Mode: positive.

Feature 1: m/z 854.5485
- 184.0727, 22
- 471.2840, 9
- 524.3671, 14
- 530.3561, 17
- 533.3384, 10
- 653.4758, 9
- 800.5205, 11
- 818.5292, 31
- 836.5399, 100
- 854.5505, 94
Fragment formulas: 836.5399 C46H79NO10P+, 818.5292 C46H77NO9P+, 800.5205 C46H75NO8P+, 533.3384 C31H50O5P+. Tentative composition C46H81NO11P+. (p = 0.58). Retention time: 135 s.

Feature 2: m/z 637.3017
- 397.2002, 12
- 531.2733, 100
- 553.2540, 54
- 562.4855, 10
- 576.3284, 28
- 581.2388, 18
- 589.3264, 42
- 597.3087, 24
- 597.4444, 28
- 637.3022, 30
Tentative composition C33H51O8P2+. Another ion of the same compound would help confirm this. Retention time: 180 s.

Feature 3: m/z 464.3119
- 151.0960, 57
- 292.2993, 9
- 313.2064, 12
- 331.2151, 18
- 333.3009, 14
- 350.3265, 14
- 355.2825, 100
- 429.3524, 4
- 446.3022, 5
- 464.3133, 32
Tentative formulas, best first: C25H42N3O5+, score 0.12. Retention time: 136 s.

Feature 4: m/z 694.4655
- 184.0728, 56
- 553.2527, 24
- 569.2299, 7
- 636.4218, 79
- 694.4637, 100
Tentative composition C35H69NO10P+. (p = 0.57). Retention time: 130 s.
Structure candidates for C35H69NO10P [M]+, most likely first: CCCCCCCCCCCC(=O)OC1C(COP(=O)(O)OCC[N+](C)(C)C)OC(OC)C1OC(=O)CCCCCCCCCCC 0.20; other 0.80

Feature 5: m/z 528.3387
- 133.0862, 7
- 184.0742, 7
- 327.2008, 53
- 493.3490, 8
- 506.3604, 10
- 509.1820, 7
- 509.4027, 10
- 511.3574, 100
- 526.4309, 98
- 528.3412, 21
Tentative composition C26H52NNaO6P+. Another ion of the same compound would help confirm this. Much of the strong signal is not assigned to this ion. Retention time: 129 s.

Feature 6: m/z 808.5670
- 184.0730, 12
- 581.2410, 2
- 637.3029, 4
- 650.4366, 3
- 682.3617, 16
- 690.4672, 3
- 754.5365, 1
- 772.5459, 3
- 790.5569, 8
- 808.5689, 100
Neutral losses: H2O to 790.5569, 2 H2O to 772.5459. Retention time: 155 s.

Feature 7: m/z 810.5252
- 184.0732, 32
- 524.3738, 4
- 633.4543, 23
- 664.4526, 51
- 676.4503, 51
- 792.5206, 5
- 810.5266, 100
Fragment formulas: 792.5206 C44H75NO9P+, 524.3738 C33H50NO4+. Tentative composition C44H77NO10P+. Class: Glycerophospholipids. (p = 0.71). Retention time: 142 s.

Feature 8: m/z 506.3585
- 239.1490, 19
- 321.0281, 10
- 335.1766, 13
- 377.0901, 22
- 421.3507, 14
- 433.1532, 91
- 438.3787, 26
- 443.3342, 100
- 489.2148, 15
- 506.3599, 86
Composition C26H53NO6P+; not identified further. Retention time: 129 s.

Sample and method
Sample origin: Homo sapiens
Study design: Human plasma lipidomics after dietary interventions: a saturated versus monounsaturated fat diet for 4 weeks, or overfeeding for 2 weeks. Runs are mostly individual plasma samples plus reference pooled samples.
Material: plasma
Data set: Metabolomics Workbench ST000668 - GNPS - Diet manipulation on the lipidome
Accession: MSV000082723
